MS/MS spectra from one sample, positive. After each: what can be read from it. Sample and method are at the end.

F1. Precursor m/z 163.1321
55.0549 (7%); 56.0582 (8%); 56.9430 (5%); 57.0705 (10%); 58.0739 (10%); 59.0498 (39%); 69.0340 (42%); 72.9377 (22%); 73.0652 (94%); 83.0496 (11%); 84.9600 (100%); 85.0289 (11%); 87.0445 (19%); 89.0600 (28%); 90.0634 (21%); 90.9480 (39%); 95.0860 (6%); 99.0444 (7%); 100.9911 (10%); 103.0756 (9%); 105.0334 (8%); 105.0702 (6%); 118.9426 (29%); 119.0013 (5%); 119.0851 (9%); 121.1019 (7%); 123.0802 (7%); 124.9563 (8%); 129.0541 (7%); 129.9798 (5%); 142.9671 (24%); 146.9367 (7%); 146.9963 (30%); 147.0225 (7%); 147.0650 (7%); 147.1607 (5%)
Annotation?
C8H19O3+; most likely C8H18O3 as [M+H]+. No structure assigned. Some main peaks are unassigned, so the spectrum may be mixed. It comes off at 38 s.

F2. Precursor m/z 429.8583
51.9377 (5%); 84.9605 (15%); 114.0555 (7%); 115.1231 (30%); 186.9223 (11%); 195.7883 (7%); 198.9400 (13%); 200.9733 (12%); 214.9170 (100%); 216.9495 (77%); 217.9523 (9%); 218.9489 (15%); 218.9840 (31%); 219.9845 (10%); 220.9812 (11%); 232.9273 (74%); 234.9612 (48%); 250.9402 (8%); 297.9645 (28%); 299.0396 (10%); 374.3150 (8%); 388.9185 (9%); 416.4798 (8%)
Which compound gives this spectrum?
Likely inorganic or metal-containing ion. It comes off at 69 s.

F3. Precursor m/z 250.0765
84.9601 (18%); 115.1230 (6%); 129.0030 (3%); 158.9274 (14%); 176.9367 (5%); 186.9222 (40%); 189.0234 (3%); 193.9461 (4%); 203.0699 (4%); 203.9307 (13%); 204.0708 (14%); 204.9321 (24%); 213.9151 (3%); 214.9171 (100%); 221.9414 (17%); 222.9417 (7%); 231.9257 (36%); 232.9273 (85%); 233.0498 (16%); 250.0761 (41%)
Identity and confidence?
Precursor loses NH3 to 233.0498, CH2O2 to 204.0708. No confident formula. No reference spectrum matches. It comes off at 74 s.

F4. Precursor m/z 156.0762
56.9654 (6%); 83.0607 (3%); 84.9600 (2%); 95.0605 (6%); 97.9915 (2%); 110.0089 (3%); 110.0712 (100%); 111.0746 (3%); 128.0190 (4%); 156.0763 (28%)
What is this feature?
[M+H]+ of C6H9N3O2, probably histidine, NC(Cc1c[nH]cn1)C(=O)O. Class: Carboxylic acids and derivatives. It comes off at 75 s.
Peak formulas, by exact mass: 95.0605 = C5H7N2+ (CH3NO2 lost); 110.0712 = C5H8N3+ histidine immonium; 156.0763 = C6H10N3O2+ precursor
Possible structures for C6H9N3O2 [M+H]+ (probability): histidine, NC(Cc1c[nH]cn1)C(=O)O (89%); something else (11%)

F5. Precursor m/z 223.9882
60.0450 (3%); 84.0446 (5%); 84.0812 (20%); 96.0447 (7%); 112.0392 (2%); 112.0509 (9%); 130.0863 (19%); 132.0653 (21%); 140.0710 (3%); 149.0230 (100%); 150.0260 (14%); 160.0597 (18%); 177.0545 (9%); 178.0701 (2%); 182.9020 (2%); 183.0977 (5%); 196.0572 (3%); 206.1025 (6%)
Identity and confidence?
No confident formula. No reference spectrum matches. It comes off at 77 s.

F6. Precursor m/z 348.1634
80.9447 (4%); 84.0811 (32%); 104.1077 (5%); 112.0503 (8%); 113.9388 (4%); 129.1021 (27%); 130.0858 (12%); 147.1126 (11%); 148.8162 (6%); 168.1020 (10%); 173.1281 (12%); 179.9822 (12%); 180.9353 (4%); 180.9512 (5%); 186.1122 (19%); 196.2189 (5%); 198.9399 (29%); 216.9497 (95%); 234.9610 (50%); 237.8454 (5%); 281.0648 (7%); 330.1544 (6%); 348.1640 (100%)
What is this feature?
Precursor loses C6H10O5 to 186.1122, C6H12O6 to 168.1020. By mass alone: 147.1126 C6H15N2O2+, 129.1021 C6H13N2O+, 112.0503 C4H6N3O+, 84.0811 C5H10N+. No confident formula. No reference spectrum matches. It comes off at 79 s.

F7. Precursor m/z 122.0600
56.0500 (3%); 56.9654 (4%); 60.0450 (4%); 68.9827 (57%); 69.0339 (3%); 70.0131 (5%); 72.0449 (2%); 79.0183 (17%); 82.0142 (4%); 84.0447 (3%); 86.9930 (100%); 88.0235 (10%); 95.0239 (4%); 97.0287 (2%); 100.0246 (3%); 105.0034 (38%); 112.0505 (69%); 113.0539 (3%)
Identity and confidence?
By mass alone: 79.0183 C5H3O+. No confident formula. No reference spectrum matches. It comes off at 80 s.

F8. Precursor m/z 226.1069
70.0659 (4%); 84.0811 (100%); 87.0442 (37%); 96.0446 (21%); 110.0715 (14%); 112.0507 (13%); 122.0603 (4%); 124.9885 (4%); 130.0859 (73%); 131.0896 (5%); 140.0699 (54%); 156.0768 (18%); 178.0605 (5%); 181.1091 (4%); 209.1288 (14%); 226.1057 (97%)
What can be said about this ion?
Tentative composition C11H16NO4+. It comes off at 80 s.
Peak formulas, by exact mass: 70.0659 = C4H8N+; 84.0811 = C5H10N+; 87.0442 = C4H7O2+; 96.0446 = C5H6NO+; 130.0859 = C6H12NO2+ (C5H4O2 lost); 140.0699 = C7H10NO2+ (C4H6O2 lost); 226.1057 = C11H16NO4+ precursor

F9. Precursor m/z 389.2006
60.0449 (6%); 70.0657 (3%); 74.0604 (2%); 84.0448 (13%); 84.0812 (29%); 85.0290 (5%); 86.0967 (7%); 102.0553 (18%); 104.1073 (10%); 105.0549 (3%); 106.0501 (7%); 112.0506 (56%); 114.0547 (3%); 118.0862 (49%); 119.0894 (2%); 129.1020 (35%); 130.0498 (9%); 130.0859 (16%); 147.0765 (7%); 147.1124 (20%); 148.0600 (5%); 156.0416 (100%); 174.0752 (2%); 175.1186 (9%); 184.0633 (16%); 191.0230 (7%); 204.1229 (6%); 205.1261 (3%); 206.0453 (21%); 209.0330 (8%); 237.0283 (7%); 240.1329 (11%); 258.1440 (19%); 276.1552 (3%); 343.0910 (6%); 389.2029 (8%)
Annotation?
By mass alone: 147.1124 C6H15N2O2+, 147.0765 C5H11N2O3+, 130.0498 C5H8NO3+, 129.1020 C6H13N2O+, 118.0862 C5H12NO2+, 112.0506 C4H6N3O+, 106.0501 C3H8NO3+, 104.1073 C5H14NO+, 102.0553 C4H8NO2+, 86.0967 C5H12N+, 85.0290 C4H5O2+, 84.0812 C5H10N+, 84.0448 C4H6NO+, 60.0449 C2H6NO+. No confident formula. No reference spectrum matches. It comes off at 88 s.

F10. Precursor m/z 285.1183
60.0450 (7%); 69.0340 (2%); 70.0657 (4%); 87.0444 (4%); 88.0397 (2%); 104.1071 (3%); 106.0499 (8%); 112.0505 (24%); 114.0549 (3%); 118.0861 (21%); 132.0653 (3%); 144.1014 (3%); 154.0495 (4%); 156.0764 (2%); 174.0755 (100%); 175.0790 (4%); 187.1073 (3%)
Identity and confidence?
C11H17N4O5+; most likely C11H16N4O5 as [M+H]+. No structure assigned. It comes off at 90 s.
Peak formulas, by exact mass: 60.0450 = C2H6NO+; 70.0657 = C4H8N+; 106.0499 = C3H8NO3+; 112.0505 = C4H6N3O+; 118.0861 = C5H12NO2+; 174.0755 = C7H12NO4+
Possible structures (probability): ethynylcytidine, C#CC1(O)C(CO)OC(n2ccc(N)nc2=O)C1O as [M+NH4]+ (4%); Nc1ccn(C2(N3CC3)OC(CO)C(O)C2O)c(=O)n1 as [M+H]+ (3%); CNCC(=O)C1OC(n2ccc(N)nc2=O)C(O)C1O as [M+H]+ (3%); something else (90%)

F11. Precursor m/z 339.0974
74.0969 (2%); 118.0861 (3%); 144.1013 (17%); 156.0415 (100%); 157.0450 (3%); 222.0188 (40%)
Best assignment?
Ranked ion formulas (unconfirmed): C18H15N2O5+ (score 0.11, explains 90%). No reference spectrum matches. It comes off at 90 s.

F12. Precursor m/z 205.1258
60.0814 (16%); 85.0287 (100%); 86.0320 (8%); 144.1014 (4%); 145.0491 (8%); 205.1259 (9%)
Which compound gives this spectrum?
Ion formula C9H18NO4+; adduct and structure open. Class: Carboxylic acids and derivatives. The selected precursor is its M+1 isotope peak. It comes off at 91 s.

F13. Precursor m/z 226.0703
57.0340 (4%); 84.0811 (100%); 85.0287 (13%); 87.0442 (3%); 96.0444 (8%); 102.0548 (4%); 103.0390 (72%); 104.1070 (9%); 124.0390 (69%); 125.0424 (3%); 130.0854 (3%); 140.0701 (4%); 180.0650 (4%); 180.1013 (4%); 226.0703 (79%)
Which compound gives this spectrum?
Ion formula C10H12NO5+; adduct and structure open. It comes off at 95 s.
Peak formulas, by exact mass: 85.0287 = C4H5O2+; 96.0444 = C5H6NO+; 103.0390 = C4H7O3+; 124.0390 = C6H6NO2+; 226.0703 = C10H12NO5+ precursor
Possible structures for C10H12NO5 [M]+ (probability): O=C(O)CC(O)C[n+]1cccc(C(=O)O)c1 (in silico) (9%); O=C(O)c1ccc[n+](CCC(O)C(=O)O)c1 (in silico) (7%); something else (84%)

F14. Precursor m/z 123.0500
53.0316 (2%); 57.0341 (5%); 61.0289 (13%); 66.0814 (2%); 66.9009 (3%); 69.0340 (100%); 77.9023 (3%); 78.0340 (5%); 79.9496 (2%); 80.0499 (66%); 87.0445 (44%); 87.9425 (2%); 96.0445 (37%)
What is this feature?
No confident formula. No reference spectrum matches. It comes off at 103 s.

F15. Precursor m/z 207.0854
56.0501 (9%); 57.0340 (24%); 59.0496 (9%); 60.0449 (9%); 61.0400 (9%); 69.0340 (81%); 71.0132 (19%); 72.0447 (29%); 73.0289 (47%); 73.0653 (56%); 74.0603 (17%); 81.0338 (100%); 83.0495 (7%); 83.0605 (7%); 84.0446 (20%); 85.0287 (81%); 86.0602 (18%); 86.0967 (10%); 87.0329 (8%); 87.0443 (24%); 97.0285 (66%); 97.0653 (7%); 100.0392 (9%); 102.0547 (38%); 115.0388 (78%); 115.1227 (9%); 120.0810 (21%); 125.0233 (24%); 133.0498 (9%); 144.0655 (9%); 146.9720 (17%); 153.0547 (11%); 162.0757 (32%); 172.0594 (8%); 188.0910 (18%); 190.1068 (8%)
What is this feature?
Precursor loses 3 H2O to 153.0547. By mass alone: 144.0655 C6H10NO3+, 115.0388 C5H7O3+, 102.0547 C4H8NO2+, 100.0392 C4H6NO2+, 97.0653 C6H9O+, 87.0443 C4H7O2+, 86.0967 C5H12N+, 86.0602 C4H8NO+, 85.0287 C4H5O2+, 84.0446 C4H6NO+, 83.0605 C4H7N2+, 83.0495 C5H7O+, 81.0338 C5H5O+, 74.0603 C3H8NO+, 73.0653 C4H9O+, 73.0289 C3H5O2+, 72.0447 C3H6NO+, 71.0132 C3H3O2+, 69.0340 C4H5O+, 60.0449 C2H6NO+, 59.0496 C3H7O+, 57.0340 C3H5O+, 56.0501 C3H6N+. No confident formula. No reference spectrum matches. It comes off at 114 s.

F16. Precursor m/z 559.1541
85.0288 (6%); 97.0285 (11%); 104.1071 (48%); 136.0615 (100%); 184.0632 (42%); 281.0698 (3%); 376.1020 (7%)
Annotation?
By mass alone: 136.0615 C5H6N5+, 104.1071 C5H14NO+, 97.0285 C5H5O2+, 85.0288 C4H5O2+. No confident formula. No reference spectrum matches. It comes off at 115 s.

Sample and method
The study covers: Bacteria, Fungi
Mass spectrometer: Q Exactive Plus
Material: building material coupon swab
Setting: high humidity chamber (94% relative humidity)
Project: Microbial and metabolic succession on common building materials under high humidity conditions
